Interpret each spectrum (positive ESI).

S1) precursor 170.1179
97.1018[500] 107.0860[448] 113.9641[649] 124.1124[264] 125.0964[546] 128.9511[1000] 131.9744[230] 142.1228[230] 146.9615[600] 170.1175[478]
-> Composition C9H16NO2+; not identified further. Elutes at 8.1 min.

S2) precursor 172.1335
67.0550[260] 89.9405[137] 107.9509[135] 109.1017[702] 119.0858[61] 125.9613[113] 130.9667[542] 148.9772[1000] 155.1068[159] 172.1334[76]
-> Likely formula C9H14O2 ([M+NH4]+, ion C9H18NO2+). Much of the strong signal is not assigned to this ion. Elutes at 8.2 min.

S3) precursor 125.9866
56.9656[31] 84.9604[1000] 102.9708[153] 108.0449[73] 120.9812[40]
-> Likely calcium adduct ion: CaC3H4NO2+. Elutes at 8.2 min.

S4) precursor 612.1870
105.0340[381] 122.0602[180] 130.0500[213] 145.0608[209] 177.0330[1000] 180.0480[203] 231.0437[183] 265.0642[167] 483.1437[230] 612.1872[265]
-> Mass differences fit C5H7NO3 to 483.1437. By mass alone: 145.0608 C5H9N2O3+, 130.0500 C5H8NO3+, 122.0602 C7H8NO+. No formula scored well. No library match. Elutes at 8.2 min.

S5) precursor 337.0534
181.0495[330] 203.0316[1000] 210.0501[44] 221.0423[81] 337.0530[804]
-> Formula candidates: C13H14NaO9+ 0.78. Top candidate: [M+Na]+ of C13H14O9. If C13H14NaO9+: main product ions: 221.0423 C9H10NaO5+, 203.0316 C9H8NaO4+, 181.0495 C9H9O4+. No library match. Elutes at 8.2 min.

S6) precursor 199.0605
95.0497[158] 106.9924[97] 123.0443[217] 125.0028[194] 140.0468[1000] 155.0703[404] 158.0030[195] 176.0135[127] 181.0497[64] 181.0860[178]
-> Likely Syringic acid, COc1cc(C(=O)O)cc(OC)c1O (C9H10O5, [M+H]+). Class: Benzene and substituted derivatives. Elutes at 8.2 min.
Candidates for C9H10O5 [M+H]+, with the chance of each: Syringic acid, COc1cc(C(=O)O)cc(OC)c1O: 78%; something else: 22%
Annotated peaks: m/z 95.0497 C6H7O+ (C3H4O4 lost); m/z 123.0443 C7H7O2+ (C2H4O3 lost); m/z 140.0468 C7H8O3+•; m/z 155.0703 C8H11O3+ (CO2 lost); m/z 181.0497 C9H9O4+ (H2O lost)

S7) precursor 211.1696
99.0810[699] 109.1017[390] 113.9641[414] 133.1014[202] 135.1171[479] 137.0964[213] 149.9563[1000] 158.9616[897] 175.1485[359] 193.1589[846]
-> Likely formula C13H22O2 ([M+H]+, ion C13H23O2+). Elutes at 8.5 min.
Annotated peaks: m/z 99.0810 C6H11O+ (C7H12O lost); m/z 109.1017 C8H13+ (C5H10O2 lost); m/z 133.1014 C10H13+ (C3H10O2 lost); m/z 135.1171 C10H15+ (C3H8O2 lost); m/z 137.0964 C9H13O+ (C4H10O lost); m/z 175.1485 C13H19+ (2 H2O lost); m/z 193.1589 C13H21O+ (H2O lost)

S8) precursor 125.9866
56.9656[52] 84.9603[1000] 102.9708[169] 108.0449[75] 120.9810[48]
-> Likely calcium adduct ion: CaC3H4NO2+. Elutes at 8.6 min.

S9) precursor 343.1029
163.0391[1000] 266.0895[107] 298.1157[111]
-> Tentatively Caffeic acid hexoside, O=C(C=Cc1ccc(O)c(O)c1)OC1OC(CO)C(O)C(O)C1O or a related isomer (C15H18O9, [M+H]+). Class: Cinnamic acids and derivatives. Elutes at 8.7 min.
Candidates for C15H18O9 [M+H]+, with the chance of each: Caffeic acid hexoside, O=C(C=Cc1ccc(O)c(O)c1)OC1OC(CO)C(O)C(O)C1O: 58%; Caffeic acid 3-glucoside, O=C(O)C=Cc1ccc(O)c(OC2OC(CO)C(O)C(O)C2O)c1: 4%; something else: 38%
Annotated peaks: m/z 163.0391 C9H7O3+ (C6H12O6 lost)

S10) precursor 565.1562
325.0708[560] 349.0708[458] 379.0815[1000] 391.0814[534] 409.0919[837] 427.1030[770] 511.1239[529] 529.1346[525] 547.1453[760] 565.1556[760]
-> Composition C26H29O14+; not identified further. Class: Flavonoids. Elutes at 8.8 min.
Annotated peaks: m/z 325.0708 C18H13O6+; m/z 427.1030 C22H19O9+ (C4H10O5 lost); m/z 511.1239 C26H23O11+ (3 H2O lost); m/z 529.1346 C26H25O12+ (2 H2O lost); m/z 547.1453 C26H27O13+ (H2O lost); m/z 565.1556 C26H29O14+ (precursor)

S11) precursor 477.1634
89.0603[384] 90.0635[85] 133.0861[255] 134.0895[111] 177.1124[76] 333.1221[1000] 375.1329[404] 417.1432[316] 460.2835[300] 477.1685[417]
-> Mass differences fit C2H4O2 to 417.1432. By mass alone: 133.0861 C6H13O3+, 89.0603 C4H9O2+. Often a marker: 133.0861 (polyethylene glycol unit), 89.0603 (polyethylene glycol unit); isomers are possible. No formula scored well. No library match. Elutes at 8.8 min.

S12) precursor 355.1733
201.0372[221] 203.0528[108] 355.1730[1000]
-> Likely formula C16H28O7 ([M+Na]+, ion C16H28NaO7+). Elutes at 8.9 min.
Annotated peaks: m/z 201.0372 C6H10NaO6+ (C10H18O lost); m/z 203.0528 C6H12NaO6+ (C10H16O lost); m/z 355.1730 C16H28NaO7+ (precursor)

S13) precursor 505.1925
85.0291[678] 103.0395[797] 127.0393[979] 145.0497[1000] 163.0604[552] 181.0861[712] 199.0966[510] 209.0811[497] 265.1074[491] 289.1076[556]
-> Likely formula C22H32O13 ([M+H]+, ion C22H33O13+). Elutes at 8.9 min.
Annotated peaks: m/z 85.0291 C4H5O2+; m/z 103.0395 C4H7O3+; m/z 127.0393 C6H7O3+; m/z 145.0497 C6H9O4+; m/z 163.0604 C6H11O5+; m/z 181.0861 C10H13O3+; m/z 199.0966 C10H15O4+; m/z 209.0811 C11H13O4+; m/z 265.1074 C14H17O5+

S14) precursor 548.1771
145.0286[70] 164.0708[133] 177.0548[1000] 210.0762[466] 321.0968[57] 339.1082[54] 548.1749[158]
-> Tentatively COC(=O)C1Cc2cc(O)c(OC3OC(CO)C(O)C(O)C3O)cc2N1C(=O)C=Cc1ccc(O)c(OC)c1 or a related isomer (C26H29NO12, [M+H]+). Class: Organooxygen compounds. Elutes at 9.0 min.
Annotated peaks: m/z 145.0286 C9H5O2+; m/z 164.0708 C9H10NO2+; m/z 177.0548 C10H9O3+; m/z 210.0762 C10H12NO4+; m/z 321.0968 C16H17O7+; m/z 339.1082 C16H19O8+; m/z 548.1749 C26H30NO12+ (precursor)

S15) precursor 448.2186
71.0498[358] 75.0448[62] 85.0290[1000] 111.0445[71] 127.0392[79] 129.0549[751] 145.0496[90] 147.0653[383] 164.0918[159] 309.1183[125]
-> Tentatively CC1OC(OC2C(O)C(CO)OC(OCCc3ccccc3)C2O)C(O)C(O)C1O or a related isomer (C20H30O10, [M+NH4]+). Elutes at 9.1 min.
Candidates for C20H30O10 [M+NH4]+, with the chance of each: 2-Phenylethyl D-rutinoside, CC1OC(OCC2OC(OCCc3ccccc3)C(O)C(O)C2O)C(O)C(O)C1O: 30%; CC1OC(OC2C(O)C(CO)OC(OCCc3ccccc3)C2O)C(O)C(O)C1O: 5%; CC1OC(OC2C(OCCc3ccccc3)OC(CO)C(O)C2O)C(O)C(O)C1O: 4%; something else: 61%
Annotated peaks: m/z 71.0498 C4H7O+; m/z 75.0448 C3H7O2+; m/z 85.0290 C4H5O2+; m/z 111.0445 C6H7O2+; m/z 127.0392 C6H7O3+; m/z 129.0549 C6H9O3+; m/z 145.0496 C6H9O4+; m/z 147.0653 C6H11O4+; m/z 164.0918 C6H14NO4+; m/z 309.1183 C12H21O9+ (C8H13NO lost)

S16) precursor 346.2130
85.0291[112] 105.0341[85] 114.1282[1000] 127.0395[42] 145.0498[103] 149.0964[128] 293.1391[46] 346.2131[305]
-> Formula candidates: C19H28N3O3+ 0.90. Top candidate: [M+H]+ of C19H27N3O3. If C19H28N3O3+: assigned ions: 149.0964 C10H13O+, 127.0395 C6H7O3+, 114.1282 C7H16N+, 105.0341 C7H5O+, 85.0291 C4H5O2+. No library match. Elutes at 9.2 min.

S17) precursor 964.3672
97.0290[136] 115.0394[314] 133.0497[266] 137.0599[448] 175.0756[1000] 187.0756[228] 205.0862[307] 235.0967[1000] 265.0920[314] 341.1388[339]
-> By mass alone: 137.0599 C8H9O2+, 133.0497 C5H9O4+, 115.0394 C5H7O3+, 97.0290 C5H5O2+. No formula scored well. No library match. Elutes at 9.3 min.

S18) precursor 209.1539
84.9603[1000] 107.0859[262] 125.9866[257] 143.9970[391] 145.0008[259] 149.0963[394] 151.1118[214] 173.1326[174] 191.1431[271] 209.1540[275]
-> Composition C13H21O2+; not identified further. May be an in-source fragment. Elutes at 9.3 min.

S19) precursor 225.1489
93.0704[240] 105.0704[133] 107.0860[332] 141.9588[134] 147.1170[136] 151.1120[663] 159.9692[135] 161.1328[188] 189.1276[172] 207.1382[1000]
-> Likely formula C13H20O3 ([M+H]+, ion C13H21O3+). Elutes at 9.4 min.
Annotated peaks: m/z 93.0704 C7H9+ (C6H12O3 lost); m/z 105.0704 C8H9+ (C5H12O3 lost); m/z 107.0860 C8H11+ (C5H10O3 lost); m/z 147.1170 C11H15+ (C2H6O3 lost); m/z 151.1120 C10H15O+ (C3H6O2 lost); m/z 161.1328 C12H17+ (CH2O2 + H2O lost); m/z 189.1276 C13H17O+ (2 H2O lost); m/z 207.1382 C13H19O2+ (H2O lost)

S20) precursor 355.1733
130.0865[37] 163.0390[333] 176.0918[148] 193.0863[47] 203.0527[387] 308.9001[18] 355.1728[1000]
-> Likely formula C16H28O7 ([M+Na]+, ion C16H28NaO7+). This ion alone may not settle the call. Elutes at 9.6 min.
Annotated peaks: m/z 163.0390 C9H7O3+ (C7H21NaO4 lost); m/z 193.0863 C11H13O3+ (C5H15NaO4 lost); m/z 203.0527 C6H12NaO6+ (C10H16O lost); m/z 355.1728 C16H28NaO7+ (precursor)

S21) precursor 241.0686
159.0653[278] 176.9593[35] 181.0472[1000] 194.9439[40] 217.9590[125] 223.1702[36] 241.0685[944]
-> Likely triacetin, CC(=O)OCC(COC(C)=O)OC(C)=O (C9H14O6, [M+Na]+). Class: Glycerolipids. This scan alone may not settle the call. Elutes at 9.8 min.
Candidates for C9H14O6 [M+Na]+, with the chance of each: triacetin, CC(=O)OCC(COC(C)=O)OC(C)=O: 84%; something else: 16%
Annotated peaks: m/z 159.0653 C7H11O4+ (C2H3NaO2 lost); m/z 181.0472 C7H10NaO4+ (C2H4O2 lost); m/z 241.0685 C9H14NaO6+ (precursor)

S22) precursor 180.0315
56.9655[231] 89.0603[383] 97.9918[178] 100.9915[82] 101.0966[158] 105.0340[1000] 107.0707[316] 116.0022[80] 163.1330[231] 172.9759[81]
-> By mass alone: 89.0603 C4H9O2+. Often a marker: 89.0603 (polyethylene glycol unit); isomers are possible. No formula scored well. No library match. Elutes at 9.9 min.

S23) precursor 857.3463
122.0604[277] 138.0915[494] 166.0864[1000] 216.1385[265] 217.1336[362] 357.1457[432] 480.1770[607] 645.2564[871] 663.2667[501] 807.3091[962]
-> Best ion formula, uncertain: C41H53N4O16+. This ion alone may not settle the call. Elutes at 9.9 min.
Annotated peaks: m/z 122.0604 C7H8NO+; m/z 138.0915 C8H12NO+; m/z 166.0864 C9H12NO2+; m/z 216.1385 C14H18NO+; m/z 217.1336 C13H17N2O+; m/z 357.1457 C19H21N2O5+; m/z 480.1770 C25H26N3O7+; m/z 807.3091 C40H47N4O14+ (CH6O2 lost)

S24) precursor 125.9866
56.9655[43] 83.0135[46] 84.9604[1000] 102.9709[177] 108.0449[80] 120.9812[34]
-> Likely calcium adduct ion: CaC3H4NO2+. Elutes at 10.0 min.

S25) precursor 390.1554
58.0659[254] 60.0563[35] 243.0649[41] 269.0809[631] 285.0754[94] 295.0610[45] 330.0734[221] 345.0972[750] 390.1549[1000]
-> Likely formula C20H23NO7 ([M+H]+, ion C20H24NO7+). Class: Naphthofurans. Elutes at 10.0 min.
Annotated peaks: m/z 58.0659 C3H8N+; m/z 243.0649 C14H11O4+ (C6H13NO3 lost); m/z 269.0809 C16H13O4+ (C4H11NO3 lost); m/z 285.0754 C16H13O5+ (C4H11NO2 lost); m/z 295.0610 C17H11O5+ (C3H13NO2 lost); m/z 330.0734 C17H14O7+•; m/z 345.0972 C18H17O7+ (C2H7N lost); m/z 390.1549 C20H24NO7+ (precursor)

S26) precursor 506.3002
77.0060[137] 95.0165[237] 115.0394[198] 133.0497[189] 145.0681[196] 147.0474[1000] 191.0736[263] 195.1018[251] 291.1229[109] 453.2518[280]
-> By mass alone: 133.0497 C5H9O4+, 115.0394 C5H7O3+. No formula scored well. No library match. Elutes at 10.0 min.

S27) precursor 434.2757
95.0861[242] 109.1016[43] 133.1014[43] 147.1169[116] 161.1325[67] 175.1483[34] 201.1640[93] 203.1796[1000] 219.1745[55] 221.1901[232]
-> Best ion formula, uncertain: C21H40NO8+. Elutes at 10.1 min.
Annotated peaks: m/z 95.0861 C7H11+; m/z 109.1016 C8H13+; m/z 133.1014 C10H13+; m/z 147.1169 C11H15+; m/z 161.1325 C12H17+; m/z 201.1640 C15H21+; m/z 203.1796 C15H23+; m/z 219.1745 C15H23O+; m/z 221.1901 C15H25O+

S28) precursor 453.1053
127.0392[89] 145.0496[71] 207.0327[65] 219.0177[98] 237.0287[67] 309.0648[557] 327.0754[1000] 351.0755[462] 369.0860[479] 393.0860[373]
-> By mass alone: 145.0496 C6H9O4+, 127.0392 C6H7O3+. No formula scored well. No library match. Elutes at 10.1 min.

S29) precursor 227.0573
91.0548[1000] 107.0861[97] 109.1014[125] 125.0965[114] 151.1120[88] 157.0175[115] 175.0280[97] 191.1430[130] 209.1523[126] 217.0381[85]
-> By mass alone: 107.0861 C8H11+, 91.0548 C7H7+. Often a marker: 91.0548 (benzyl or tropylium); isomers are possible. No formula scored well. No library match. Elutes at 10.1 min.

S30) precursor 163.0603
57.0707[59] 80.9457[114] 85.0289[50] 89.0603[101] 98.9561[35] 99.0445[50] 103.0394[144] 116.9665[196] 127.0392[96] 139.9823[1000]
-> Composition C6H11O5+; not identified further. Much of the strong signal is not assigned to this ion. Elutes at 10.1 min.

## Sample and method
Sample origin: Piper nigrum
Mass spectrometer: Q Exactive
Study design: Leaf and stem tissues of five Piper species were profiled by untargeted mass spectrometry to chemotype them. Two cultivars of Piper methysticum are included. The design compares plant organs and species.
Material: leaf
Project: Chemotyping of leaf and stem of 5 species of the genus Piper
